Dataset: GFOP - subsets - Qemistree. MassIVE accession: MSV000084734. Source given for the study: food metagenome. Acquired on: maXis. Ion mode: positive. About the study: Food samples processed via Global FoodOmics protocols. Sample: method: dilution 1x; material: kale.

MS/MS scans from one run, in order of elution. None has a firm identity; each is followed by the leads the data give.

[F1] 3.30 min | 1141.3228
127.0393 4 C6H7O3+
207.0648 100 C11H11O4+
208.0675 12
287.0551 74 C15H11O6+
288.0581 11
351.1082 35 C17H19O8+
352.1108 7
369.1179 97 C17H21O9+
370.1225 17
449.1086 7 C21H21O11+
Result: [M+H]+ of C50H60O30; a weak lead is COc1cc(C=CC(=O)OC2C(OC3C(Oc4c(-c5ccc(O)cc5)oc5cc(OC6OC(CO)C(OC7OC(CO)C(O)C(O)C7O)C(O)C6O)cc(O)c5c4=O)OC(CO)C(O)C3O)OC(CO)C(O)C2O)cc(OC)c1O or something close to it. Estimated probability 0.50.

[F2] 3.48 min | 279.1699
86.0968 15 C5H12N+
103.0520 13
120.0804 100 C8H10N+
121.0839 9
166.0833 5
Result: [M+H]+ of C15H22N2O3; a weak lead is H-Phe-Leu-OH, CC(C)CC(NC(=O)C(N)Cc1ccccc1)C(=O)O or something close to it. Class: Carboxylic acids and derivatives. Estimated probability 0.55.

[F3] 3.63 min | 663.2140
127.0404 5
177.0540 100 C10H9O3+
178.0599 16
195.0649 9 C10H11O4+
321.0988 11 C16H17O7+
339.1095 13 C16H19O8+
477.9895 5
540.0032 5
621.9562 8
622.0284 100
Result: [M+H-H2O]+ of C28H40O19; a weak lead is COc1cc(C=CC(=O)OCC2OC(OC3(CO)OC(CO)C(O)C3O)C(O)C(OC3OC(CO)C(O)C(O)C3O)C2O)ccc1O or something close to it. Estimated probability 0.51.

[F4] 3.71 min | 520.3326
89.0600 100 C4H9O2+ (*CCOCCO)
130.0467 27
133.0860 73 C6H13O3+ (*CCOCCOCCO)
177.0554 37 C10H9O3+
177.1113 41 C8H17O4+ (*CCOCCOCCOCCO)
Result: Likely undecaethylene glycol, OCCOCCOCCOCCOCCOCCOCCOCCOCCOCCOCCO (C22H46O12, [M+NH4]+). Class: Organooxygen compounds. Estimated probability 0.89.
Candidates for C22H46O12 [M+NH4]+, with the chance of each: 0.89 undecaethylene glycol, OCCOCCOCCOCCOCCOCCOCCOCCOCCOCCOCCO | 0.04 CCOC(O)COCCOCCOCCOCCOCCOCCOCCOCCOCCO | 0.07 not listed

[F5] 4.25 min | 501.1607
127.0390 4 C6H7O3+
145.0279 19 C9H5O2+
177.0542 100 C10H9O3+
178.0581 11
195.0659 4 C10H11O4+
333.1450 3
Result: Likely formula C22H30O14 ([M+H-H2O]+, ion C22H29O13+). Class: Cinnamic acids and derivatives. Estimated probability 0.88.
Candidates for C22H30O14 [M+H-H2O]+, with the chance of each: 0.08 Sibiricose A5, COc1cc(C=CC(=O)OC2C(O)C(CO)OC2(CO)OC2OC(CO)C(O)C(O)C2O)ccc1O | 0.06 Arillatose B, COc1cc(C=CC(=O)OCC2OC(OC3(CO)OC(CO)C(O)C3O)C(O)C(O)C2O)ccc1O | 0.86 not listed

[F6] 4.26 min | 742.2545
127.0379 10 C6H7O3+
145.0280 5 C9H5O2+
177.0546 100 C10H9O3+
178.0588 15
195.0651 11 C10H11O4+
207.0640 7 C11H11O4+
321.0984 11 C16H17O7+
339.1085 21 C16H19O8+
501.1568 4 C22H29O13+
523.1414 46 C24H27O13+
Result: [M+NH4]+ of C33H40O18; a weak lead is COc1cc(C=CC(=O)OC2OC(COC3OC(COC(=O)C=Cc4cc(OC)c(O)c(OC)c4)C(O)C(O)C3O)C(O)C(O)C2O)ccc1O or something close to it. Estimated probability 0.52.

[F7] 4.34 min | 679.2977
148.0752 21 C9H10NO+
152.0711 14 C8H10NO2+
177.0548 18 C10H9O3+
180.1017 100 C10H14NO2+
287.1395 37 C16H19N2O3+
303.1315 15
313.1175 22 C17H17N2O4+
315.1333 33 C17H19N2O4+
456.2124 32 C24H30N3O6+
457.2136 12
Result: Tentatively Hv-NCC-1, COC(=O)C1C(=O)c2c([nH]c(Cc3[nH]c(C=O)c(C)c3CCO)c2C)C1c1[nH]c(CC2NC(=O)C(C(O)CO)=C2C)c(C)c1CCC(=O)O (C35H42N4O10, [M+H]+). Class: Tetrapyrroles and derivatives. A better scan would help confirm this. Estimated probability 0.61.
Candidates for C35H42N4O10 [M+H]+, with the chance of each: 0.61 Hv-NCC-1, COC(=O)C1C(=O)c2c([nH]c(Cc3[nH]c(C=O)c(C)c3CCO)c2C)C1c1[nH]c(CC2NC(=O)C(C(O)CO)=C2C)c(C)c1CCC(=O)O | 0.39 not listed

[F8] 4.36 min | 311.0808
92.0500 18 C6H6N+ (*c1ccc(N)cc1)
108.0448 41 C6H6NO+
154.0603 13 C6H8N3O2+ (*Nc1cc(OC)nc(OC)n1)
155.0679 8
156.0105 43 C6H6NO2S+ (*S(=O)(=O)c1ccc(N)cc1)
156.0766 100 C6H10N3O2+ (*Nc1cc(OC)nc(OC)n1)
173.0572 9
218.0230 7 C6H8N3O4S+ (*S(=O)(=O)Nc1cc(OC)nc(OC)n1)
245.1046 12 C12H13N4O2+
311.0818 19 precursor
Result: Likely Sulfadimethoxine, COc1cc(NS(=O)(=O)c2ccc(N)cc2)nc(OC)n1 (C12H14N4O4S, [M+H]+). Class: Benzene and substituted derivatives. Estimated probability 0.79.
Candidates for C12H14N4O4S [M+H]+, with the chance of each: 0.79 Sulfadimethoxine, COc1cc(NS(=O)(=O)c2ccc(N)cc2)nc(OC)n1 | 0.09 sulphamoprine, COc1cc(OC)nc(NS(=O)(=O)c2ccc(N)cc2)n1 | 0.05 Sulfadoxine, COc1ncnc(NS(=O)(=O)c2ccc(N)cc2)c1OC | 0.07 not listed

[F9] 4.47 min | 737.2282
119.0483 2
127.0388 5 C6H7O3+
175.0389 11 C10H7O3+
207.0649 100 C11H11O4+
208.0692 12
225.0737 3
351.1059 7 C17H19O8+
369.1178 13 C17H21O9+
370.1210 4
Result: Likely formula C34H42O19 ([M+H-H2O]+, ion C34H41O18+). Class: Cinnamic acids and derivatives. Estimated probability 0.95.
Candidates for C34H42O19 [M+H-H2O]+, with the chance of each: 0.06 1,2-Disinapoylgentiobiose, COc1cc(C=CC(=O)OC2OC(COC3OC(CO)C(O)C(O)C3O)C(O)C(O)C2OC(=O)C=Cc2cc(OC)c(O)c(OC)c2)cc(OC)c1O | 0.06 3',6-Disinapoylsucrose, COc1cc(C=CC(=O)OCC2OC(OC3(CO)OC(CO)C(O)C3OC(=O)C=Cc3cc(OC)c(O)c(OC)c3)C(O)C(O)C2O)cc(OC)c1O | 0.03 COc1cc(C=CC(=O)OCC2OC(CO)(OC3OC(CO)C(O)C(OC(=O)C=Cc4cc(OC)c(O)c(OC)c4)C3O)C(O)C2O)cc(OC)c1O | 0.85 not listed

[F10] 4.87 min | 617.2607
140.0699 31 C7H10NO2+
148.0753 27 C9H10NO+
287.1389 100 C16H19N2O3+
432.1918 37 C25H26N3O4+
433.1989 34
459.1749 19 C23H27N2O8+
477.9884 19
540.0054 51
558.0175 21
573.2723 21 C32H37N4O6+
Result: Likely formula C33H36N4O8 ([M+H]+, ion C33H37N4O8+). Class: Tetrapyrroles and derivatives. Estimated probability 0.89.

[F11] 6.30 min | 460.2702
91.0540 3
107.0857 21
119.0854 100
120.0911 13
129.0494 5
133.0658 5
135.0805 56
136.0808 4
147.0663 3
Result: Fragments with one fitting formula: 119.0854 C9H11+, 107.0857 C8H11+. No confident formula. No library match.

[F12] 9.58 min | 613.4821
135.1167 13 C10H15+
147.1146 17
259.2040 12 C18H27O+
261.2208 18 C18H29O+
335.2574 43 C21H35O3+
336.2632 10
337.2585 13
595.4713 11 C39H63O4+
596.4739 11
613.4802 100 precursor
Result: Likely formula C39H64O5 ([M+H]+, ion C39H65O5+). Class: Glycerolipids. Estimated probability 0.92.

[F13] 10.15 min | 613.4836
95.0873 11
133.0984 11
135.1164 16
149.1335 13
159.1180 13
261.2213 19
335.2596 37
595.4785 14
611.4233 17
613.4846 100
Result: Composition C39H65O5+; not identified further. A better scan would help confirm this.

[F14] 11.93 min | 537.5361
203.0520 3
254.2504 2
281.2969 21 C18H37N2+
282.2797 100 C18H36NO+
283.2838 21
284.2877 3
299.3048 31 C18H39N2O+
300.3055 5
336.8061 2
537.5430 5
Result: [M+H]+ of C34H68N2O2; a weak lead is N-[2-(hexadecanoylamino)ethyl]hexadecanamide, CCCCCCCCCCCCCCCC(=O)NCCNC(=O)CCCCCCCCCCCCCCC or something close to it. Class: Fatty Acyls. Estimated probability 0.68.
Candidates for C34H68N2O2 [M+H]+, with the chance of each: 0.68 N-[2-(hexadecanoylamino)ethyl]hexadecanamide, CCCCCCCCCCCCCCCC(=O)NCCNC(=O)CCCCCCCCCCCCCCC | 0.32 not listed

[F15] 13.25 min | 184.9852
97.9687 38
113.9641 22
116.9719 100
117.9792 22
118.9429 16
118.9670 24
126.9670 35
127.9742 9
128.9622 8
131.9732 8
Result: Likely inorganic or metal-containing ion. Estimated probability 0.80.

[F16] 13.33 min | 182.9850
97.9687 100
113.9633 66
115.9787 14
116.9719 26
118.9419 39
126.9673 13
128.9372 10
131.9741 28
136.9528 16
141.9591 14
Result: Likely inorganic or metal-containing ion. Estimated probability 0.80.
